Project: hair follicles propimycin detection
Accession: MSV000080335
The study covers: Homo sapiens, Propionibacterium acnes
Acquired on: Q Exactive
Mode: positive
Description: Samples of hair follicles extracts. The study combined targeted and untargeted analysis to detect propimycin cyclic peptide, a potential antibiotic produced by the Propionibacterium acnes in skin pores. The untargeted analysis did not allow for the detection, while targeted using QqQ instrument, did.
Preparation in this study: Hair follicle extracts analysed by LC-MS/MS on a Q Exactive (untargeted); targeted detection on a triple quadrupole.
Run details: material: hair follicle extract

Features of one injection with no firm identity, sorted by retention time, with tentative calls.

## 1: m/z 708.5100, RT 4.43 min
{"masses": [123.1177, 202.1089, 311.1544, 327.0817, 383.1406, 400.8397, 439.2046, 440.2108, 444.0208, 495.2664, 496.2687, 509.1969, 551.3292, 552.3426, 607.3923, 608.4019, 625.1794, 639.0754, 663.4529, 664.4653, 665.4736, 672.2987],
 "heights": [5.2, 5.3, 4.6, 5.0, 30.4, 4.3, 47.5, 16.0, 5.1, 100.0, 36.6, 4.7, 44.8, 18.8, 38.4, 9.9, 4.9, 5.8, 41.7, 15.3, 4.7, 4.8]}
Precursor loses C2H7N to 663.4529. No confident formula. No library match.

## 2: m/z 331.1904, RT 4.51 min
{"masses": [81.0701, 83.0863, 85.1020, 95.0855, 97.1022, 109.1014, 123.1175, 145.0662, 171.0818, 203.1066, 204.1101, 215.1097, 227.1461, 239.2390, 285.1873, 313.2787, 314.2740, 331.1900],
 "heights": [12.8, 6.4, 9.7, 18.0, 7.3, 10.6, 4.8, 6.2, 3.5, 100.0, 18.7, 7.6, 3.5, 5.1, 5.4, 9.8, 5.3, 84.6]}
Composition C20H27O4+; not identified further. A better scan would help confirm this. Estimated probability 0.97.
Peak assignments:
- 331.1900 C20H27O4+ precursor
- 203.1066 C13H15O2+ loss of C7H12O2
- 109.1014 C8H13+
- 97.1022 C7H13+
- 95.0855 C7H11+
- 85.1020 C6H13+
- 83.0863 C6H11+
- 81.0701 C6H9+

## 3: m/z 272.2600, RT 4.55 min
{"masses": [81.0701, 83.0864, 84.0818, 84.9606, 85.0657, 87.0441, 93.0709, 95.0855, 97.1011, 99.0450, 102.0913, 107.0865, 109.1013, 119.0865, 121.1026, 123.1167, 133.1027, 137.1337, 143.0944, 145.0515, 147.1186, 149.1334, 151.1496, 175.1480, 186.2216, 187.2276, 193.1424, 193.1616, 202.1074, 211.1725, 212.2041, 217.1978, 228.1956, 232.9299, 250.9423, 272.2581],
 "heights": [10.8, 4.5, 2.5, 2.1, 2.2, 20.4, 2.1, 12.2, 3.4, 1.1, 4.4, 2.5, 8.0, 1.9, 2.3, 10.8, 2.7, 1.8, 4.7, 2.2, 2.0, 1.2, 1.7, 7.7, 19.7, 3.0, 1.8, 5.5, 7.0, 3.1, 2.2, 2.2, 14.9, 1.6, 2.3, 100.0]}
Small ions: 97.1011 C7H13+, 87.0441 C4H7O2+, 85.0657 C5H9O+, 83.0864 C6H11+. No confident formula. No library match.

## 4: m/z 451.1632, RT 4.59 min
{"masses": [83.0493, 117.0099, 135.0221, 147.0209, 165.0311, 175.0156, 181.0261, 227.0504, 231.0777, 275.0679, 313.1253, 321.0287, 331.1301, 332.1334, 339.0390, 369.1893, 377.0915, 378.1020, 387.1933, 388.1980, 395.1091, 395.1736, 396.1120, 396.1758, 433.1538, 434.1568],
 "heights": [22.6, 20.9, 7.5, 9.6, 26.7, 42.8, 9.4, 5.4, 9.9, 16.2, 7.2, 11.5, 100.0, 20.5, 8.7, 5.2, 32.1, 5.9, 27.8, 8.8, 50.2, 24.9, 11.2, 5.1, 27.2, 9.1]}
Best ion formula, uncertain: C19H33O8P2+.

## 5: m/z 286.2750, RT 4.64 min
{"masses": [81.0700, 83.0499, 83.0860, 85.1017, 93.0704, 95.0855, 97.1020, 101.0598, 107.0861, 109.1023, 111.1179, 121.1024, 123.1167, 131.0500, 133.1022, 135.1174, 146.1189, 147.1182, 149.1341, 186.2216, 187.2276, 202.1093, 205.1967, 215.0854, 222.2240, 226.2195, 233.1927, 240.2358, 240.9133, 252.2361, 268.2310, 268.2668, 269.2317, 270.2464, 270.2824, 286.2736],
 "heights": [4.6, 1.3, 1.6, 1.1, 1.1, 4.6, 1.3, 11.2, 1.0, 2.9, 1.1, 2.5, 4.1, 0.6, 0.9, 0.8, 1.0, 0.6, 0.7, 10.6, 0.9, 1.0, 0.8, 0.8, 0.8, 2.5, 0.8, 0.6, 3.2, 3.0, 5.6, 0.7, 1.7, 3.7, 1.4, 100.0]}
Best ion formula, uncertain: C17H36NO2+. Estimated probability 0.80.
Peak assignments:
- 286.2736 C17H36NO2+ precursor
- 186.2216 C12H28N+ loss of C5H8O2
- 107.0861 C8H11+ loss of C9H25NO2
- 101.0598 C5H9O2+ loss of C12H27N
- 97.1020 C7H13+ loss of C10H23NO2
- 95.0855 C7H11+ loss of C10H25NO2
- 93.0704 C7H9+ loss of C10H27NO2
- 85.1017 C6H13+
- 83.0860 C6H11+
- 83.0499 C5H7O+
- 81.0700 C6H9+

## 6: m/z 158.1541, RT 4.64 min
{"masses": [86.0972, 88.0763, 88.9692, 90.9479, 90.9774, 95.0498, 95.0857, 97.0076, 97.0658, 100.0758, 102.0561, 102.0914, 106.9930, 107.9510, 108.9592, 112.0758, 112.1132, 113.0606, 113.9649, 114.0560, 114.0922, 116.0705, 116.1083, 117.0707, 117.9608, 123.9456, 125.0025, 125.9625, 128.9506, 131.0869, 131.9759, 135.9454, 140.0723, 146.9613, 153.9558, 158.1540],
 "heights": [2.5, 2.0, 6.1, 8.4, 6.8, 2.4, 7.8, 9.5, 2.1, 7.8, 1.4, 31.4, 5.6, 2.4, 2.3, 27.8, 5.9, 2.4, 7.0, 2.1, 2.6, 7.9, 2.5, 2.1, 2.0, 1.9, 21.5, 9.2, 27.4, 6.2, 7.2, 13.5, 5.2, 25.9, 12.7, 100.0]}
Best ion formula, uncertain: C9H20NO+.

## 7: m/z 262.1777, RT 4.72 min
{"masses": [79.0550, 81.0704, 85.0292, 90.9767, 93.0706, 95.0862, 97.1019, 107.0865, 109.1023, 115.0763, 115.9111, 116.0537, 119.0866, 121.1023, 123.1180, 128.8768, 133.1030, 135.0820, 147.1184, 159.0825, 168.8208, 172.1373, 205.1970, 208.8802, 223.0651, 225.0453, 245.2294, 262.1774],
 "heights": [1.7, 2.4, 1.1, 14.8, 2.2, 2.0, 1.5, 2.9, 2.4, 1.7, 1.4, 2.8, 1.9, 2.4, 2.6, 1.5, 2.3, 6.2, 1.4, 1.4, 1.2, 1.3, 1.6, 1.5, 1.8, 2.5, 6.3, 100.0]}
Small ions: 115.0763 C6H11O2+, 107.0865 C8H11+, 97.1019 C7H13+, 95.0862 C7H11+, 93.0706 C7H9+, 85.0292 C4H5O2+, 81.0704 C6H9+, 79.0550 C6H7+. No confident formula. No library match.

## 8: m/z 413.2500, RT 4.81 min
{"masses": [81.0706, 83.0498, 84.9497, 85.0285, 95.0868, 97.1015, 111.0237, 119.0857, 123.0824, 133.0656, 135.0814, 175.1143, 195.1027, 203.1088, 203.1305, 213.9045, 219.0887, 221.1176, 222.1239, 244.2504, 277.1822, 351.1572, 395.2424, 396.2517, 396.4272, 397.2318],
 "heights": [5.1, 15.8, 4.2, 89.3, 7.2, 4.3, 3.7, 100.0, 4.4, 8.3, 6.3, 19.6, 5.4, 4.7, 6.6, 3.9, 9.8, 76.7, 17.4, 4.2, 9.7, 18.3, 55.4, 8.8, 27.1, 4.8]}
Small ions: 119.0857 C9H11+, 85.0285 C4H5O2+, 83.0498 C5H7O+, 81.0706 C6H9+. No confident formula. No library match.
